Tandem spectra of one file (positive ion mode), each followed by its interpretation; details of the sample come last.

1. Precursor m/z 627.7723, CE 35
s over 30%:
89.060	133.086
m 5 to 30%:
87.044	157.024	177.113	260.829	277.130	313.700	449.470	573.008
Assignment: By mass alone: 89.060 C4H9O2+, 87.044 C4H7O2+. Observed at 0.7 min.

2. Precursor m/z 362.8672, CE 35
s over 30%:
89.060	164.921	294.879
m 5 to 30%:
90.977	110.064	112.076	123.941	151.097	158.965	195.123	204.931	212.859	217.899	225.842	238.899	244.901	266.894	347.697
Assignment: Reads as inorganic or metal-containing ion. Estimated probability 0.80. The spectrum may be mixed. Observed at 0.7 min.

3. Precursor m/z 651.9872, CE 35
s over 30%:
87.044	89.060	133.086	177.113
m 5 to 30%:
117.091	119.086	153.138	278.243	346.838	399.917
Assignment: By mass alone: 119.086 C9H11+, 117.091 C6H13O2+, 89.060 C4H9O2+, 87.044 C4H7O2+. The spectrum may be mixed. Observed at 0.7 min.

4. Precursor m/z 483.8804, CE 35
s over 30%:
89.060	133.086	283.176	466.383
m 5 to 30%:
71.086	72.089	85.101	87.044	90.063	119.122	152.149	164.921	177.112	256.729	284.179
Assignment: By mass alone: 89.060 C4H9O2+, 87.044 C4H7O2+, 85.101 C6H13+, 71.086 C5H11+. The spectrum may be mixed. Observed at 0.7 min.

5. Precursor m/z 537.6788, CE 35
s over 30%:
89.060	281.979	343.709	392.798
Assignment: Reads as inorganic or metal-containing ion. Estimated probability 0.65. Observed at 0.7 min.

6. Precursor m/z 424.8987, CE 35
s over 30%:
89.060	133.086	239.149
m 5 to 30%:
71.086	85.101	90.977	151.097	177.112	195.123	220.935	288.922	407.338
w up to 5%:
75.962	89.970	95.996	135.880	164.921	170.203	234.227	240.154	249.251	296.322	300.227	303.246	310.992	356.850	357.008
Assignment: By mass alone: 151.097 C6H15O4+, 89.060 C4H9O2+, 85.101 C6H13+, 71.086 C5H11+. Observed at 0.7 min.

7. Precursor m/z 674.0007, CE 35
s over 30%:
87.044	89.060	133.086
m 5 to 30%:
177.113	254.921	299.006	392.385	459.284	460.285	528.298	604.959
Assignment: By mass alone: 89.060 C4H9O2+, 87.044 C4H7O2+. The spectrum may be mixed. Observed at 0.7 min.

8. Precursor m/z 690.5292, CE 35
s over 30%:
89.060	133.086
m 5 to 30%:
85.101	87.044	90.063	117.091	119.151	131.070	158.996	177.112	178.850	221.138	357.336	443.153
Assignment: By mass alone: 131.070 C6H11O3+, 117.091 C6H13O2+, 89.060 C4H9O2+, 87.044 C4H7O2+, 85.101 C6H13+. The spectrum may be mixed. Observed at 0.7 min.

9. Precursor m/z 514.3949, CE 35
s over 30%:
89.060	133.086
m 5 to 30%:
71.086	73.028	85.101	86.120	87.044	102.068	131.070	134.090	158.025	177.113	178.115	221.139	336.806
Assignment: Ion C25H56NO9+, likely [M+NH4]+ of C25H52O9; structure open. This scan alone may not settle the call. Estimated probability 0.89. The spectrum may be mixed. Observed at 0.7 min.
Fragment ions: 221.139 = C10H21O5+ | 177.113 = C8H17O4+ | 131.070 = C6H11O3+ | 89.060 = C4H9O2+ | 87.044 = C4H7O2+ | 85.101 = C6H13+ | 73.028 = C3H5O2+ | 71.086 = C5H11+
Structure candidates for C25H52O9 [M+NH4]+, most likely first: CCCCCCCCCOCCOCCOCCOCCOCCOCCOCCOCCO 0.44 | not listed 0.56

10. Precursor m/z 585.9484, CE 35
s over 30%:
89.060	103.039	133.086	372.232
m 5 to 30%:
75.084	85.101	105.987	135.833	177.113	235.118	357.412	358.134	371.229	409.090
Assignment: By mass alone: 103.039 C4H7O3+, 89.060 C4H9O2+, 85.101 C6H13+. Observed at 0.7 min.

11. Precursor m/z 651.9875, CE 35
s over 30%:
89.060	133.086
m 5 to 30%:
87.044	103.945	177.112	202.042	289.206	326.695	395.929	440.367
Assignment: By mass alone: 89.060 C4H9O2+, 87.044 C4H7O2+. The spectrum may be mixed. Observed at 0.8 min.

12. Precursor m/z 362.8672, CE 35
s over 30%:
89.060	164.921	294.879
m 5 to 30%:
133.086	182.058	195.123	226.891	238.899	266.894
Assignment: Reads as inorganic or metal-containing ion. Estimated probability 0.80. The spectrum may be mixed. Observed at 0.8 min.

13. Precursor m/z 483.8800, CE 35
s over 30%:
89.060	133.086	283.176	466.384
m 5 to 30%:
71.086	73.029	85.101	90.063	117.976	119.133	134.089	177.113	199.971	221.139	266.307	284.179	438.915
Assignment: By mass alone: 89.060 C4H9O2+, 85.101 C6H13+, 73.029 C3H5O2+, 71.086 C5H11+. The spectrum may be mixed. Observed at 0.8 min.

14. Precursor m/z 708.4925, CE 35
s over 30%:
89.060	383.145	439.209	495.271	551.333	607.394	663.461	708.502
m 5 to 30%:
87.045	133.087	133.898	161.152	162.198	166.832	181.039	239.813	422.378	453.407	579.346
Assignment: By mass alone: 89.060 C4H9O2+, 87.045 C4H7O2+. The spectrum may be mixed. Observed at 0.8 min.

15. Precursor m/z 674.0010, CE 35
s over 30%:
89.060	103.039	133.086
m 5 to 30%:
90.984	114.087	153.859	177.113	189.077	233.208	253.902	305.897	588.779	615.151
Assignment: By mass alone: 103.039 C4H7O3+, 89.060 C4H9O2+. The spectrum may be mixed. Observed at 0.8 min.

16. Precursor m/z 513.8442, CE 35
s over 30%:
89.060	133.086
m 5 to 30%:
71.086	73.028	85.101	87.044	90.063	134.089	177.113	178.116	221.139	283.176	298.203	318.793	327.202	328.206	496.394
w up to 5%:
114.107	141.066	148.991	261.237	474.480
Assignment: Reads as inorganic or metal-containing ion. This scan alone may not settle the call. Estimated probability 0.75. Observed at 0.8 min.

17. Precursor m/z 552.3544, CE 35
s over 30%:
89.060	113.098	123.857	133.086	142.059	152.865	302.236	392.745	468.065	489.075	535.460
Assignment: Best ion formula, uncertain: C30H50NO8+. Much of the strong signal is not assigned to this ion. Observed at 0.8 min.

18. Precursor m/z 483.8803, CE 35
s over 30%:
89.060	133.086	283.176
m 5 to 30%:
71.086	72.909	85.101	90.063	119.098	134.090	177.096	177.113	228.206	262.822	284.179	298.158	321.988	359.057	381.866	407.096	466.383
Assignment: By mass alone: 89.060 C4H9O2+, 85.101 C6H13+, 71.086 C5H11+. The spectrum may be mixed. Observed at 0.8 min.

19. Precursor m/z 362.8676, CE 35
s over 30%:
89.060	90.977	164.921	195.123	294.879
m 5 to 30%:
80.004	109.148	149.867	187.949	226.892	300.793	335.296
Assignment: Reads as inorganic or metal-containing ion. Estimated probability 0.80. The spectrum may be mixed. Observed at 0.8 min.

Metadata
Species: Homo sapiens
Mass spectrometer: Obitrap ID-X Tribrid
Run details: material: tibial bone; decomposition stage: Skeletonised; method: reversed-phase C18, positive ESI, lipidomics; time: 219 days post-mortem; clinical group: deceased body donor
Project: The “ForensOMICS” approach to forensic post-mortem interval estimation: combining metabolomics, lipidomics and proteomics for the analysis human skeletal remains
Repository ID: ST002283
